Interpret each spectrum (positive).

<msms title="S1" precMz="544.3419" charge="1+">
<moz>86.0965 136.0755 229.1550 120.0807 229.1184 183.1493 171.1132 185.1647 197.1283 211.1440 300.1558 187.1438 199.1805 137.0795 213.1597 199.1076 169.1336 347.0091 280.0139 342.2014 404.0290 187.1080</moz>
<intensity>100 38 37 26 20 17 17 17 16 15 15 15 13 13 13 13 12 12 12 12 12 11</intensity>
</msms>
Low-mass fragments fit 169.1336 C9H17N2O+, 120.0807 C8H10N+, 86.0965 C5H12N+. No confident formula. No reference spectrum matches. RT = 250 s

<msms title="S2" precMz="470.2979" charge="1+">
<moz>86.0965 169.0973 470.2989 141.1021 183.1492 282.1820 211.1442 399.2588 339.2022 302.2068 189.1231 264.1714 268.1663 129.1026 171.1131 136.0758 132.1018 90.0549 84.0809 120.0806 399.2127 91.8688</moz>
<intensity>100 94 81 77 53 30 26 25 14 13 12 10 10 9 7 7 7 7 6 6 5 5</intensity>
<assignment>"C5H12N+" "C8H13N2O2+" "precursor" "C7H13N2O+" "C10H19N2O+" "C14H24N3O3+" "C11H19N2O2+" "C19H35N4O5+" "C16H27N4O4+" "C14H28N3O4+" "C8H17N2O3+" "C14H22N3O2+" "C13H22N3O3+" "C6H13N2O+" "C8H15N2O2+" "C8H10NO+" "C6H14NO2+" "C3H8NO2+" "C5H10N+" "C8H10N+" "" ""</assignment>
</msms>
Ion formula probably C22H40N5O6+. Estimated probability 0.51. RT = 254 s

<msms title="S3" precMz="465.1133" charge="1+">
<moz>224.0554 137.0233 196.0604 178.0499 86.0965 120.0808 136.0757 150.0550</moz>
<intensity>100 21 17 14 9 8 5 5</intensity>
<assignment>"C10H10NO5+" "C7H5O3+" "C9H10NO4+" "C9H8NO3+" "C5H12N+" "C8H10N+" "C8H10NO+" "C8H8NO2+"</assignment>
</msms>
[M+H]+ of C20H20N2O11; best candidate, uncertain: 2,3-dihydroxy-N-benzoylserine dimer, O=C(NC(COC(=O)C(CO)NC(=O)c1cccc(O)c1O)C(=O)O)c1cccc(O)c1O. Estimated probability 0.57. RT = 258 s.
Candidates for C20H20N2O11 [M+H]+, with the chance of each: 2,3-dihydroxy-N-benzoylserine dimer, O=C(NC(COC(=O)C(CO)NC(=O)c1cccc(O)c1O)C(=O)O)c1cccc(O)c1O (57%); not listed (43%)

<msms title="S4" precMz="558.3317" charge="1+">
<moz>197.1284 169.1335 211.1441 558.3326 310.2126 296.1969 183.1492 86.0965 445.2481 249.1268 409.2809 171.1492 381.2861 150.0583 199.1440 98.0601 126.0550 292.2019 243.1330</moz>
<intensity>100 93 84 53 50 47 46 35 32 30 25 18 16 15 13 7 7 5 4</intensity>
<assignment>"C10H17N2O2+" "C9H17N2O+" "C11H19N2O2+" "precursor" "C16H28N3O3+" "C15H26N3O3+" "C10H19N2O+" "C5H12N+" "C20H37N4O5S+" "" "C21H37N4O4+" "C9H19N2O+" "C20H37N4O3+" "C5H12NO2S+" "C10H19N2O2+" "C5H8NO+" "C6H8NO2+" "C16H26N3O2+" ""</assignment>
</msms>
Ion C26H48N5O6S+, likely [M+H]+ of C26H47N5O6S; structure open. Estimated probability 0.81. RT = 260 s

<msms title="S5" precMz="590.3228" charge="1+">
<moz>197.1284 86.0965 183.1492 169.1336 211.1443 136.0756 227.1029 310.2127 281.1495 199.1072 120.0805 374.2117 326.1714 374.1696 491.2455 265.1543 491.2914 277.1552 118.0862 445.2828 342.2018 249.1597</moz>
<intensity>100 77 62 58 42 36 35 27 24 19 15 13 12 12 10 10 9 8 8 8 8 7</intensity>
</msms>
Low-mass fragments fit 169.1336 C9H17N2O+, 120.0805 C8H10N+, 118.0862 C5H12NO2+, 86.0965 C5H12N+. No confident formula. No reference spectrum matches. RT = 262 s

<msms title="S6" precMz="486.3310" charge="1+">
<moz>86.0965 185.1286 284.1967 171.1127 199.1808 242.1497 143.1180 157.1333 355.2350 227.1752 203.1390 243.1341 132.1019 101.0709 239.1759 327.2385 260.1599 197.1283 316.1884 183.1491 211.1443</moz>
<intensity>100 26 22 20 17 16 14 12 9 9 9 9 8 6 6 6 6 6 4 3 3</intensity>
<assignment>"C5H12N+" "C9H17N2O2+" "C14H26N3O3+" "C8H15N2O2+" "C11H23N2O+" "C11H20N3O3+" "C7H15N2O+" "C8H17N2O+" "C17H31N4O4+" "C12H23N2O2+" "C9H19N2O3+" "C11H19N2O4+" "C6H14NO2+" "C4H9N2O+" "C13H23N2O2+" "C16H31N4O3+" "C11H22N3O4+" "C10H17N2O2+" "" "" ""</assignment>
</msms>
Ion C23H44N5O6+, likely [M+H]+ of C23H43N5O6; structure open. Estimated probability 0.81. RT = 262 s

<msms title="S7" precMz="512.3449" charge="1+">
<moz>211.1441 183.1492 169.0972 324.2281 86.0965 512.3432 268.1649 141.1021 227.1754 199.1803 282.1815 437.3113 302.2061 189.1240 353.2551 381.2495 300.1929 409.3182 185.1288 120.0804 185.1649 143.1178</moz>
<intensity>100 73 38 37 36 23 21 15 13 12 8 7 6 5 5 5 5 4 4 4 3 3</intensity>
<assignment>"C11H19N2O2+" "C10H19N2O+" "C8H13N2O2+" "C17H30N3O3+" "C5H12N+" "precursor" "C13H22N3O3+" "C7H13N2O+" "C12H23N2O2+" "C11H23N2O+" "C14H24N3O3+" "C23H41N4O4+" "C14H28N3O4+" "C8H17N2O3+" "C18H33N4O3+" "C19H33N4O4+" "C14H26N3O4+" "C22H41N4O3+" "" "" "" ""</assignment>
</msms>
Ion C25H46N5O6+, likely [M+H]+ of C25H45N5O6; structure open. Estimated probability 0.89. RT = 262 s

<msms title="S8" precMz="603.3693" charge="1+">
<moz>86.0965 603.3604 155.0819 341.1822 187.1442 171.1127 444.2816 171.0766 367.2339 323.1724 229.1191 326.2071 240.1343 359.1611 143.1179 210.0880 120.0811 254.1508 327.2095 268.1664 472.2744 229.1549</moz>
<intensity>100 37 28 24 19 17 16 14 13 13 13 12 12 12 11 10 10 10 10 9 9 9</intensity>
<assignment>"C5H12N+" "" "C7H11N2O2+" "" "C9H19N2O2+" "C8H15N2O2+" "C20H38N5O6+" "C7H11N2O3+" "" "C15H23N4O4+" "" "C16H28N3O4+" "C11H18N3O3+" "" "C7H15N2O+" "C9H12N3O3+" "C8H10N+" "C12H20N3O3+" "" "C13H22N3O3+" "C21H38N5O7+" "C11H21N2O3+"</assignment>
</msms>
Ion C27H51N6O9+, likely [M+H]+ of C27H50N6O9; structure open. A better scan would help confirm this. Estimated probability 0.80. RT = 267 s

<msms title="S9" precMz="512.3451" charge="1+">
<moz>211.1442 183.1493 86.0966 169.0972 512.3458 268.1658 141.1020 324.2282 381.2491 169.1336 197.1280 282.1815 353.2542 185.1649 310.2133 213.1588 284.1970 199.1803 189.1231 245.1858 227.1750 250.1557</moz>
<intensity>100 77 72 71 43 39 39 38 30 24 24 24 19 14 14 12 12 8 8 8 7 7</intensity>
<assignment>"C11H19N2O2+" "C10H19N2O+" "C5H12N+" "C8H13N2O2+" "precursor" "C13H22N3O3+" "C7H13N2O+" "C17H30N3O3+" "C19H33N4O4+" "C9H17N2O+" "C10H17N2O2+" "C14H24N3O3+" "C18H33N4O3+" "C10H21N2O+" "C16H28N3O3+" "" "C14H26N3O3+" "C11H23N2O+" "C8H17N2O3+" "C12H25N2O3+" "C12H23N2O2+" "C13H20N3O2+"</assignment>
</msms>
Ion C25H46N5O6+, likely [M+H]+ of C25H45N5O6; structure open. Class: Polypeptides. Estimated probability 0.89. RT = 268 s

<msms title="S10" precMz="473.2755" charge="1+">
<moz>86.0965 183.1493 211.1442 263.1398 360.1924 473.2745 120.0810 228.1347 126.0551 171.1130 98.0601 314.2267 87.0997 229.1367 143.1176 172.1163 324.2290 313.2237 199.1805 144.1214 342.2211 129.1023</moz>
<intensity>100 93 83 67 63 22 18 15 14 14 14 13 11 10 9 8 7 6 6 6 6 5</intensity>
<assignment>"C5H12N+" "C10H19N2O+" "C11H19N2O2+" "C14H19N2O3+" "C19H26N3O4+" "precursor" "C8H10N+" "C10H18N3O3+" "C6H8NO2+" "C8H15N2O2+" "C5H8NO+" "" "" "" "C7H15N2O+" "" "C17H30N3O3+" "C15H29N4O3+" "C11H23N2O+" "" "" "C6H13N2O+"</assignment>
</msms>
Ion C25H37N4O5+, likely [M+H]+ of C25H36N4O5; structure open. Class: Polypeptides. A better scan would help confirm this. Estimated probability 0.90. RT = 269 s.
Candidates for C25H36N4O5 [M+H]+, with the chance of each: CC(C)CC(N)C(=O)N1CCCC1C(=O)N1CCCC1C(=O)NC(Cc1ccccc1)C(=O)O (in silico) (7%); CCC(C)C(N)C(=O)N1CCCC1C(=O)N1CCCC1C(=O)NC(Cc1ccccc1)C(=O)O (in silico) (3%); not listed (90%)

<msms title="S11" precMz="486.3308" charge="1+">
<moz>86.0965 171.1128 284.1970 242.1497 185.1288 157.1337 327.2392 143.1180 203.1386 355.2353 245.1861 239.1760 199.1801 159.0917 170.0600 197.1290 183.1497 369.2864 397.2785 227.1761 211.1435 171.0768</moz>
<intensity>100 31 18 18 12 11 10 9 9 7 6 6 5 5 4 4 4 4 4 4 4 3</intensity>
<assignment>"C5H12N+" "C8H15N2O2+" "C14H26N3O3+" "C11H20N3O3+" "C9H17N2O2+" "C8H17N2O+" "C16H31N4O3+" "C7H15N2O+" "C9H19N2O3+" "" "C12H25N2O3+" "C13H23N2O2+" "C11H23N2O+" "C10H11N2+" "C11H8NO+" "C10H17N2O2+" "C10H19N2O+" "C19H37N4O3+" "" "" "" ""</assignment>
</msms>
Ion C23H44N5O6+, likely [M+H]+ of C23H43N5O6; structure open. Estimated probability 0.79. RT = 270 s

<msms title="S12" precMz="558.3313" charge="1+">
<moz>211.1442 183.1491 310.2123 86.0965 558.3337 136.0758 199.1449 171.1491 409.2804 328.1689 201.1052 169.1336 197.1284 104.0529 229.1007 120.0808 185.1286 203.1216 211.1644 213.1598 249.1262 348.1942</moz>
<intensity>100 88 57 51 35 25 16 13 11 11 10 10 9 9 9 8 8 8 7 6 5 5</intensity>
<assignment>"C11H19N2O2+" "C10H19N2O+" "C16H28N3O3+" "C5H12N+" "precursor" "C8H10NO+" "C10H19N2O2+" "C9H19N2O+" "C21H37N4O4+" "C15H26N3O3S+" "C9H17N2OS+" "C9H17N2O+" "C10H17N2O2+" "C4H10NS+" "" "C8H10N+" "C9H17N2O2+" "C9H19N2OS+" "" "C11H21N2O2+" "" ""</assignment>
</msms>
Ion C26H48N5O6S+, likely [M+H]+ of C26H47N5O6S; structure open. Estimated probability 0.76. RT = 272 s

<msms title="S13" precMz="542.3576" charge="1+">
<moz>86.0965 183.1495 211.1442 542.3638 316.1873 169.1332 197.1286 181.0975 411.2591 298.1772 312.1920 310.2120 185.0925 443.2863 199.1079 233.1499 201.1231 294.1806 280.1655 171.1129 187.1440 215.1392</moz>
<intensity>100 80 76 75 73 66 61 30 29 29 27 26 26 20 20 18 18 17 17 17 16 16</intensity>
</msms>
Low-mass fragments fit 171.1129 C8H15N2O2+, 86.0965 C5H12N+. Tentative formulas, best first: C31H48N3O5+ 0.24. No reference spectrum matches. RT = 272 s

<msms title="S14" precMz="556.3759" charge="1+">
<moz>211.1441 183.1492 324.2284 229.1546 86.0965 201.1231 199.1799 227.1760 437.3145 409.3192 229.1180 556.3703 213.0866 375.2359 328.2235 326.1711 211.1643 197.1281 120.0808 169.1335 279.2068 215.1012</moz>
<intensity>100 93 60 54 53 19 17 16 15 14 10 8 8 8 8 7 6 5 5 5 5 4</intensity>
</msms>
Low-mass fragments fit 120.0808 C8H10N+, 86.0965 C5H12N+. Tentative formulas, best first: C32H50N3O5+ 0.08. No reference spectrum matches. RT = 275 s

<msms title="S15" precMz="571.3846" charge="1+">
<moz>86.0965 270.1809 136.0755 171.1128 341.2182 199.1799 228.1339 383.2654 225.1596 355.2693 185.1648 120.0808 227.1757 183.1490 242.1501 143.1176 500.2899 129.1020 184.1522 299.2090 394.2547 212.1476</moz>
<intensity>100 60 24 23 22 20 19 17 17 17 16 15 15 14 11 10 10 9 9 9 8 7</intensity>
<assignment>"C5H12N+" "C13H24N3O3+" "C8H10NO+" "C8H15N2O2+" "C16H29N4O4+" "C11H23N2O+" "C10H18N3O3+" "C19H35N4O4+" "C12H21N2O2+" "C18H35N4O3+" "C10H21N2O+" "C8H10N+" "C12H23N2O2+" "C10H19N2O+" "C11H20N3O3+" "C7H15N2O+" "" "C6H13N2O+" "" "" "C17H36N3O7+" ""</assignment>
</msms>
Ion C27H51N6O7+, likely [M+H]+ of C27H50N6O7; structure open. A better scan would help confirm this. Estimated probability 0.79. RT = 276 s

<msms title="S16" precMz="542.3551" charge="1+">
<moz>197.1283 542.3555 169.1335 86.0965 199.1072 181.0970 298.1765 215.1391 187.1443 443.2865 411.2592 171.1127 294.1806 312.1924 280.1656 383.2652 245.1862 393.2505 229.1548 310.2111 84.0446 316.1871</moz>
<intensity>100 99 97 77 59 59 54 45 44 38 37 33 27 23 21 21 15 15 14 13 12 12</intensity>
<assignment>"C10H17N2O2+" "precursor" "C9H17N2O+" "C5H12N+" "C9H15N2O3+" "C9H13N2O2+" "C14H24N3O4+" "C10H19N2O3+" "C9H19N2O2+" "C21H39N4O6+" "C20H35N4O5+" "C8H15N2O2+" "C15H24N3O3+" "C15H26N3O4+" "C14H22N3O3+" "C19H35N4O4+" "C12H25N2O3+" "C20H33N4O4+" "C11H21N2O3+" "C16H28N3O3+" "C4H6NO+" "C14H26N3O5+"</assignment>
</msms>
Ion C26H48N5O7+, likely [M+H]+ of C26H47N5O7; structure open. A better scan would help confirm this. Estimated probability 0.87. RT = 277 s

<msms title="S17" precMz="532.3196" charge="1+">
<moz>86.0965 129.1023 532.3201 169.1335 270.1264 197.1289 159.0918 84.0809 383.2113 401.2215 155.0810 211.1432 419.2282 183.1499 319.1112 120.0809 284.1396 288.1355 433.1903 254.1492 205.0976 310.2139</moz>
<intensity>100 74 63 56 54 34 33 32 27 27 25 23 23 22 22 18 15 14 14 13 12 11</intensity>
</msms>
Low-mass fragments fit 159.0918 C10H11N2+, 129.1023 C6H13N2O+, 120.0809 C8H10N+, 86.0965 C5H12N+, 84.0809 C5H10N+. Tentative formulas, best first: C29H46N3O4S+ 0.10. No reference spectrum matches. RT = 278 s

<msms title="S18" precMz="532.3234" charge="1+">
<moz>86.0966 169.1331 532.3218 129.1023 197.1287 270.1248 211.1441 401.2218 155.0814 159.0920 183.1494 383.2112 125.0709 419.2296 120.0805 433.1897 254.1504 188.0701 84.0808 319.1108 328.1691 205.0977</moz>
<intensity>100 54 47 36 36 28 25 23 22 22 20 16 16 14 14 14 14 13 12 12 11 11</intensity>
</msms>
Low-mass fragments fit 159.0920 C10H11N2+, 129.1023 C6H13N2O+, 120.0805 C8H10N+, 86.0966 C5H12N+, 84.0808 C5H10N+. No confident formula. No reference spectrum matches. RT = 279 s

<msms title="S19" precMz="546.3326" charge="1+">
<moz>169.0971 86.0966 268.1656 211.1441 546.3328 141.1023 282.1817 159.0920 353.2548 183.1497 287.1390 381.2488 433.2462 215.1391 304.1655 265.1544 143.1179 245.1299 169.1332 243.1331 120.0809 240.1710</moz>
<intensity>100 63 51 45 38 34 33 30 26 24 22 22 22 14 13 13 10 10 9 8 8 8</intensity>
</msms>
Low-mass fragments fit 159.0920 C10H11N2+, 143.1179 C7H15N2O+, 141.1023 C7H13N2O+, 120.0809 C8H10N+, 86.0966 C5H12N+. No confident formula. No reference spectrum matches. RT = 281 s

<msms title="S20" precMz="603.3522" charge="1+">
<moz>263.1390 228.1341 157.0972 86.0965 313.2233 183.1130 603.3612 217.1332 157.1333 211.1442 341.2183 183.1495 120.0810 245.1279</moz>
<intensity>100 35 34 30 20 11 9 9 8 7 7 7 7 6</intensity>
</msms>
Low-mass fragments fit 157.0972 C7H13N2O2+, 120.0810 C8H10N+, 86.0965 C5H12N+. No confident formula. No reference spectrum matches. RT = 286 s

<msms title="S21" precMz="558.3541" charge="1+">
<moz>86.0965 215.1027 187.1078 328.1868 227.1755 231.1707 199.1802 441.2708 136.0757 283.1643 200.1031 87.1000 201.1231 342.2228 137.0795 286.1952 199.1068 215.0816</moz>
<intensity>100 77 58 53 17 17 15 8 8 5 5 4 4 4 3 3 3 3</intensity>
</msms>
Low-mass fragments fit 136.0757 C8H10NO+, 86.0965 C5H12N+. Tentative formulas, best first: C31H48N3O6+ 0.34. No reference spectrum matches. RT = 287 s

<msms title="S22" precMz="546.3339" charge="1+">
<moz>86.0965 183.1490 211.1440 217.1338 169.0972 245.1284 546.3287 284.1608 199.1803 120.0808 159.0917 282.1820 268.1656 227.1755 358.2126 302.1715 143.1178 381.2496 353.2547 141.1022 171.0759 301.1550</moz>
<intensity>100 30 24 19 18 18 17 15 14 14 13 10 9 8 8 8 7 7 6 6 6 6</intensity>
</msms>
Low-mass fragments fit 171.0759 C7H11N2O3+, 159.0917 C10H11N2+, 141.1022 C7H13N2O+, 120.0808 C8H10N+, 86.0965 C5H12N+. No confident formula. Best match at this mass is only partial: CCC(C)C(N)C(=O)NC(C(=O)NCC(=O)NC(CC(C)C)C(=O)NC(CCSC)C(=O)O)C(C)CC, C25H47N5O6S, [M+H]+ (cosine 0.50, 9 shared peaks). RT = 287 s

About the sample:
Species: Escherichia coli
MS platform: Q Exactive
Preparation in this study: Extracts of bacterial cultures analysed by LC-MS/MS on a Q Exactive for feature-based molecular networking.
Strain: Nissle
Project: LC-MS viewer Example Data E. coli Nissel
